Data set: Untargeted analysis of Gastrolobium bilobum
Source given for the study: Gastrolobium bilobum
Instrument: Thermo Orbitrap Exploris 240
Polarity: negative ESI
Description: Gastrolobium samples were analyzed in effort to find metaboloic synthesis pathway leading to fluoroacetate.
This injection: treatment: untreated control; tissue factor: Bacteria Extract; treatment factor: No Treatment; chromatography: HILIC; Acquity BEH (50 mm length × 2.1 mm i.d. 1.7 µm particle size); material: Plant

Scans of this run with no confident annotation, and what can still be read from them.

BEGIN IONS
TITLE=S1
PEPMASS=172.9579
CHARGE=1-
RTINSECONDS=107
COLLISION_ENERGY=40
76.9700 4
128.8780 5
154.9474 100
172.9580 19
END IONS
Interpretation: Reads as inorganic or metal-containing ion. A better scan would help confirm this. Confidence 0.78.

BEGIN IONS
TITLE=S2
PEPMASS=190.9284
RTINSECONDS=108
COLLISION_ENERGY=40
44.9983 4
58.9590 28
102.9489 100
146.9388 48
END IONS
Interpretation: Reads as inorganic or metal-containing ion. Confidence 0.80.

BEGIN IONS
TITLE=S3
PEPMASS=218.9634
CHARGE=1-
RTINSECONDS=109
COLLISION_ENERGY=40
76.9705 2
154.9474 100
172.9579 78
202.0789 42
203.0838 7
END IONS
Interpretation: Reads as inorganic or metal-containing ion. Confidence 0.80.

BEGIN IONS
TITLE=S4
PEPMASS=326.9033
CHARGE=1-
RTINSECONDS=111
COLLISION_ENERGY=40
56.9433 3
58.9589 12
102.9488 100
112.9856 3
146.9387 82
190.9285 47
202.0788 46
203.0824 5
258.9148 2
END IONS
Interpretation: Reads as inorganic or metal-containing ion. Confidence 0.80.

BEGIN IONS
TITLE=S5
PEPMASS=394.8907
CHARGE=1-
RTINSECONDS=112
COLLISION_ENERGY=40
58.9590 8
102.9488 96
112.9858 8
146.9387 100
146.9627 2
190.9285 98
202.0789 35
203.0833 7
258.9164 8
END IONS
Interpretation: Reads as inorganic or metal-containing ion. Confidence 0.80.

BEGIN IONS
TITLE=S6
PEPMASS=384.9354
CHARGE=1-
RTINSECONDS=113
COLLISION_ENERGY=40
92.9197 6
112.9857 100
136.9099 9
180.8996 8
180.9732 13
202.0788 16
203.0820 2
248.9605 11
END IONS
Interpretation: Reads as inorganic or metal-containing ion. Confidence 0.80.

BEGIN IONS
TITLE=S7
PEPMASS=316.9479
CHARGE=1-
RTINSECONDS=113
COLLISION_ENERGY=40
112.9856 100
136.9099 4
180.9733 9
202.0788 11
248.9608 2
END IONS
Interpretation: Reads as inorganic or metal-containing ion. Confidence 0.80.

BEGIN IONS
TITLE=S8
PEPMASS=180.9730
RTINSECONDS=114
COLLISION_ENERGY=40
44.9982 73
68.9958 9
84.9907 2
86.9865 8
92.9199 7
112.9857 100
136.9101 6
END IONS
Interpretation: Likely Trifluoroacetic acid, O=C(O)C(F)(F)F (C2HF3O2, [M-H+HCOONa]-). Likely class: Carboxylic acids and derivatives. Another ion of the same compound would help confirm this. Confidence 0.71.
Assigned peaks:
  44.9982 CHO2-
  68.9958 CF3-
  86.9865 CHFNaO2- (loss of C2F2O2)
  112.9857 C2F3O2- (loss of CHNaO2)

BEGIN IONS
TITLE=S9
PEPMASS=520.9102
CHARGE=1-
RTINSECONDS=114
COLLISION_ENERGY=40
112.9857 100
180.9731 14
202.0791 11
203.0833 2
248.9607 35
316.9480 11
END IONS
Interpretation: Reads as inorganic or metal-containing ion. Confidence 0.80.

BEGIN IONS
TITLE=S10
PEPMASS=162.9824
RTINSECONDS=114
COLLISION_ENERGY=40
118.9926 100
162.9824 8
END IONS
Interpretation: PFPrA, O=C(O)C(F)(F)C(F)(F)F; C3HF5O2, [M-H]-. No standard was run. Confidence 0.93.
Possible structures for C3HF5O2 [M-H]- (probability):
  PFPrA, O=C(O)C(F)(F)C(F)(F)F: 93%
  none of these: 7%
Assigned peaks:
  118.9926 C2F5- (loss of CO2)
  162.9824 C3F5O2- (precursor)

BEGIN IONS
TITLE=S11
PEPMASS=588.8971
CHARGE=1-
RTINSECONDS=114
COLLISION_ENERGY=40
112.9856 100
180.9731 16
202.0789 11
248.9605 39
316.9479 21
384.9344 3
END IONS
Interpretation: Reads as inorganic or metal-containing ion. Confidence 0.80.

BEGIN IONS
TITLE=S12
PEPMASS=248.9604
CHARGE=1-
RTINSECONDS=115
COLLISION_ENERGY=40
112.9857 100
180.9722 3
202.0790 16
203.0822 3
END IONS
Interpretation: Reads as inorganic or metal-containing ion. Confidence 0.65.

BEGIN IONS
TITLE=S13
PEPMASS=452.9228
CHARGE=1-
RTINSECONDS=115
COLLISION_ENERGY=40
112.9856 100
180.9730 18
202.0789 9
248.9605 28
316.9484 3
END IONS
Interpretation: Reads as inorganic or metal-containing ion. Confidence 0.80.

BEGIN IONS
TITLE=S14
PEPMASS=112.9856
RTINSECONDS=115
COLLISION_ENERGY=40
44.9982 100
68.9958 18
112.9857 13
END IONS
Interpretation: Best ion formula, uncertain: C2F3O2-. Much of the strong signal is not assigned to this ion.

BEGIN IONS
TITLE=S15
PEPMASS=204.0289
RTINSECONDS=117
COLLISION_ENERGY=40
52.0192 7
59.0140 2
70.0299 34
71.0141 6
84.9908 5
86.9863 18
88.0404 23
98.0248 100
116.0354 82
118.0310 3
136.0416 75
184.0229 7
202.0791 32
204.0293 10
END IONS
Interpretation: C5H8FNNaO5-; most likely C4H8FNO3 as [M-H+HCOONa]-. No structure assigned. Likely class: Carboxylic acids and derivatives. Another ion of the same compound would help confirm this. Confidence 0.89.
Assigned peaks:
  52.0192 C3H2N-
  70.0299 C3H4NO-
  71.0141 C3H3O2-
  84.9908 CH2NaO3-
  86.9863 CHFNaO2-
  88.0404 C3H6NO2-
  98.0248 C4H4NO2-
  116.0354 C4H6NO3- (loss of CH2FNaO2)
  136.0416 C4H7FNO3- (loss of CHNaO2)
  184.0229 C5H7NNaO5- (loss of HF)
  204.0293 C5H8FNNaO5- (precursor)

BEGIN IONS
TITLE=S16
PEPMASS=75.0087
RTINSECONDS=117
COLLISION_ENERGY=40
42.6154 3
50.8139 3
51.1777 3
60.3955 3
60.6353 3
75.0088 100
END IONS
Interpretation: Best ion formula, uncertain: C2H3O3-. May be an in-source fragment.

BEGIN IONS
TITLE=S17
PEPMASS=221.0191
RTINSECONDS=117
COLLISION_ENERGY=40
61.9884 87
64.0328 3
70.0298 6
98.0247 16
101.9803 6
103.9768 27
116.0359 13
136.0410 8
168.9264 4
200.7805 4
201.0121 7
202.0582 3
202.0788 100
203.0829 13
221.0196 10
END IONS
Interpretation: Unassigned.

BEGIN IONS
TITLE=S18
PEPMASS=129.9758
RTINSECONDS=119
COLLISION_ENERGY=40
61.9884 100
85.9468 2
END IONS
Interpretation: Reads as salt cluster ion (CHNO5Na-). A better scan would help confirm this. Confidence 0.95.

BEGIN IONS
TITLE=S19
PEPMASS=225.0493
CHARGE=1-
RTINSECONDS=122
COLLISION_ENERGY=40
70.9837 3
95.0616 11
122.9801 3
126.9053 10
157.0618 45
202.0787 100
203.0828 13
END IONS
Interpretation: Ion formula C7H10N2NaO5-; adduct and structure open. Another ion of the same compound would help confirm this. Much of the strong signal is not assigned to this ion.

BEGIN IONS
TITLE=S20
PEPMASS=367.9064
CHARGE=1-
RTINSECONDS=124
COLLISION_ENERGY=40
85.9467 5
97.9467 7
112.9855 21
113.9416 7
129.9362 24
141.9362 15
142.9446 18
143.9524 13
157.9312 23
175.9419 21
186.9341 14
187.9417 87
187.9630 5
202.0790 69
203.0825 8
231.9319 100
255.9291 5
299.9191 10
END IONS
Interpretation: Reads as inorganic or metal-containing ion. Confidence 0.80.

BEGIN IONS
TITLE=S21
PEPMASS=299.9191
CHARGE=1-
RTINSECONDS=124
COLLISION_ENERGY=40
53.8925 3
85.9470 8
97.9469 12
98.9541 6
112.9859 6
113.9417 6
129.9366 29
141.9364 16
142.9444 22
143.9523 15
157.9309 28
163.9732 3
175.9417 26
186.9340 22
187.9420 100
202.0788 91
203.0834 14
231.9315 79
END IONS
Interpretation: Reads as inorganic or metal-containing ion. Confidence 0.80.

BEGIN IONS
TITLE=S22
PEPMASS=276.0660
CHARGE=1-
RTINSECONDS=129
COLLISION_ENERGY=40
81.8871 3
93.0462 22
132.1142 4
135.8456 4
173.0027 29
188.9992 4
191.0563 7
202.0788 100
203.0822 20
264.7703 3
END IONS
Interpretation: Formula candidates: C9H14N3O5S- 0.68. If right, neutral C9H15N3O5S, [M-H]-. Under C9H14N3O5S-: fragment formulas: 173.0027 C5H5N2O3S-, 93.0462 C5H5N2-.

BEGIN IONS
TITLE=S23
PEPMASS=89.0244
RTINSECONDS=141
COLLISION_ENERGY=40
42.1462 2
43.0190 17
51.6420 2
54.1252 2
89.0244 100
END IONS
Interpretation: Ion formula C3H5O3-; adduct and structure open. A better scan would help confirm this. Confidence 0.98.
Assigned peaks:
  43.0190 C2H3O- (loss of CH2O2)
  89.0244 C3H5O3- (precursor)

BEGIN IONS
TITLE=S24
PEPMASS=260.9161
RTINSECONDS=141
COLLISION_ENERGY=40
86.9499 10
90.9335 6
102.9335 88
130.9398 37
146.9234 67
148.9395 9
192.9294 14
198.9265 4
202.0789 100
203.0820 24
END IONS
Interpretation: Reads as inorganic or metal-containing ion. Confidence 0.80.

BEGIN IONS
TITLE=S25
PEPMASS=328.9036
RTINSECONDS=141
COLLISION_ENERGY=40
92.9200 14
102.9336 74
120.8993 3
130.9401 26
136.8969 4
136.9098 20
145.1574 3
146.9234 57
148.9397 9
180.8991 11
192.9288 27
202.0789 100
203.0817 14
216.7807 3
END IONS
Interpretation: Reads as inorganic or metal-containing ion. Confidence 0.65.
